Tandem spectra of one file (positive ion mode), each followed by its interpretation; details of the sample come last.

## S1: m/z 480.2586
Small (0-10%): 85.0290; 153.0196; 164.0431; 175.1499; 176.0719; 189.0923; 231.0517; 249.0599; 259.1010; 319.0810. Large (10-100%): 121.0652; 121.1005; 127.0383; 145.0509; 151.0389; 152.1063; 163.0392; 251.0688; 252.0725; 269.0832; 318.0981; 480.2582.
Composition C25H38NO8+; not identified further. This scan alone may not settle the call. RT 147 s.

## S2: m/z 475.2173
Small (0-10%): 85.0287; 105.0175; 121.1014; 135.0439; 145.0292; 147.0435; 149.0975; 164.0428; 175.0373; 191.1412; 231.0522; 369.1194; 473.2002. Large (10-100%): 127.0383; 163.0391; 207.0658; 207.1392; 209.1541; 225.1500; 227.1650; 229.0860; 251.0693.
C22H35O11+; most likely C22H34O11 as [M+H]+. No structure assigned. Estimated probability 0.76. RT 149 s.
Peak formulas, by exact mass: m/z 85.0287 C4H5O2+ | m/z 105.0175 C3H5O4+ | m/z 121.1014 C9H13+ | m/z 127.0383 C6H7O3+ | m/z 135.0439 C8H7O2+ | m/z 145.0292 C9H5O2+ | m/z 147.0435 C9H7O2+ | m/z 163.0391 C9H7O3+ | m/z 207.0658 C11H11O4+ | m/z 207.1392 C13H19O2+ | m/z 209.1541 C13H21O2+ | m/z 227.1650 C13H23O3+ | m/z 229.0860 C14H13O3+ | m/z 251.0693 C16H11O3+

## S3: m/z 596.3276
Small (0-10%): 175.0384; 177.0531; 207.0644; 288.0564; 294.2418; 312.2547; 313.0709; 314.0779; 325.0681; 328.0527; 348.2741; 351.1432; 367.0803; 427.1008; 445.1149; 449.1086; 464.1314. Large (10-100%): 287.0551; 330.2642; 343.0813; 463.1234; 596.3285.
Ion formula probably C27H50NO13+. This scan alone may not settle the call. RT 150 s.

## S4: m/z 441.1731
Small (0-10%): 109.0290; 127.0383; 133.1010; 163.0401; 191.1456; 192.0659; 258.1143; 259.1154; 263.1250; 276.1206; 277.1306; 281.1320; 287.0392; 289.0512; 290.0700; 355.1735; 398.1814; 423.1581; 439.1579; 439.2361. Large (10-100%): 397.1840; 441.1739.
Ion formula probably C19H30NaO10+. RT 153 s.

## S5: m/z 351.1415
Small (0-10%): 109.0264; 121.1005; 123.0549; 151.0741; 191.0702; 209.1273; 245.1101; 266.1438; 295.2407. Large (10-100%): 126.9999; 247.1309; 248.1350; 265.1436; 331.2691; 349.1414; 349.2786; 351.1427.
Ion formula probably C16H24NaO7+. This scan alone may not settle the call. Estimated probability 0.81. RT 156 s.
Peak formulas, by exact mass: m/z 126.9999 C3H4NaO4+ | m/z 247.1309 C13H20NaO3+ | m/z 265.1436 C15H21O4+ | m/z 351.1427 C16H24NaO7+ precursor

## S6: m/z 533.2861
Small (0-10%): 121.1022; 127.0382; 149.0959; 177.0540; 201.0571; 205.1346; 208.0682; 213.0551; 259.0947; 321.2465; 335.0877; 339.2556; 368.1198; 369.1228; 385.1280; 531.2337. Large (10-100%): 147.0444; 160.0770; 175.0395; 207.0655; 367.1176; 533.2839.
Unassigned. RT 158 s.

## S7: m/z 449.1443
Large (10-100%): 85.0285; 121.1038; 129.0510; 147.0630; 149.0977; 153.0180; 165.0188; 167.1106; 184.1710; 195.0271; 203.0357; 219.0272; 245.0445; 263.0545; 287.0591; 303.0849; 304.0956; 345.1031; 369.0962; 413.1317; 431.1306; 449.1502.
Composition C22H25O10+; not identified further. This scan alone may not settle the call. RT 162 s.

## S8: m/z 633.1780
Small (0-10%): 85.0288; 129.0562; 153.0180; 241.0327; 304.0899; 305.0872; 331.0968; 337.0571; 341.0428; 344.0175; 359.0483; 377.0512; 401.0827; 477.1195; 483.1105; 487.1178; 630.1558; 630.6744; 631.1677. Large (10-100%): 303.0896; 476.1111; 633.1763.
Ion formula probably C28H34NaO15+. Estimated probability 0.86. RT 165 s.
Ranked candidates for C28H34O15 [M+Na]+: Hesperidin, COc1ccc(C2CC(=O)c3c(O)cc(OC4OC(COC5OC(C)C(O)C(O)C5O)C(O)C(O)C4O)cc3O2)cc1O, p=0.10 | Clematin, COc1cc(C2CC(=O)c3c(O)cc(OC4OC(COC5OC(C)C(O)C(O)C5O)C(O)C(O)C4O)cc3O2)ccc1O, p=0.07 | Neohesperidin, COc1ccc(C2CC(=O)c3c(O)cc(OC4OC(CO)C(O)C(O)C4OC4OC(C)C(O)C(O)C4O)cc3O2)cc1O, p=0.05 | COc1ccc(C2CC(=O)c3c(O)cc(OC4OC(CO)C(OC5OC(C)C(O)C(O)C5O)C(O)C4O)cc3O2)cc1O, p=0.04 | COc1ccc(C2CC(=O)c3c(O)cc(OC4OCC(O)(COC5OC(C)C(O)C(O)C5O)C(O)C4O)cc3O2)cc1O, p=0.04 | something else, p=0.70
Peak formulas, by exact mass: m/z 85.0288 C4H5O2+ | m/z 153.0180 C7H5O4+ | m/z 241.0327 C8H10NaO7+ | m/z 304.0899 C23H12O+• | m/z 305.0872 C12H17O9+ | m/z 331.0968 C21H15O4+ | m/z 337.0571 C15H13O9+ | m/z 377.0512 C17H13O10+ | m/z 401.0827 C18H18NaO9+ | m/z 483.1105 C19H24NaO13+ | m/z 633.1763 C28H34NaO15+ precursor

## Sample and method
Species: Citrus sinensis
Acquired on: maXis 4G
Study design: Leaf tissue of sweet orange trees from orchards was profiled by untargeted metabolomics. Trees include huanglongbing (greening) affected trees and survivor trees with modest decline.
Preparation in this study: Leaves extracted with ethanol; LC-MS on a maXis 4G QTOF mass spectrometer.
Extract: ethanol
Method: maXis 4G LC-MS
Material: leaf
Project: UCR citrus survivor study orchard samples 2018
